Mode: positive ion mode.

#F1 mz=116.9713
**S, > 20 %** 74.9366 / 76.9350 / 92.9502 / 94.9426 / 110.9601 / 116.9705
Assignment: Likely inorganic or metal-containing ion. Retention 512 s.

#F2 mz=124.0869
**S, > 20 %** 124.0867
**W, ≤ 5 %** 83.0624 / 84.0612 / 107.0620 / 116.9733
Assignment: Ion formula C6H10N3+; adduct and structure open. Retention 508 s.

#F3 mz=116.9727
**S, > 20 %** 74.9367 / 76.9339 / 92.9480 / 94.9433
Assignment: Likely inorganic or metal-containing ion. Retention 520 s.

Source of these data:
Organism or sample type: Homo sapiens
Acquired on: impact
Preparation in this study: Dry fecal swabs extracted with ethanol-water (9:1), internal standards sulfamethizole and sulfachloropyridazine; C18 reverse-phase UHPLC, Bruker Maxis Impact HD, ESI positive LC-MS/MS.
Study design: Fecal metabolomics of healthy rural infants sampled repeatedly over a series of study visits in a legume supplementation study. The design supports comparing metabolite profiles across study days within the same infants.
Sample: extract: ethanol-water (9:1); time: day 2; material: feces; method: C18 reverse phase, ESI positive, Maxis Impact HD; clinical group: healthy
Study: Malawi Legume Study
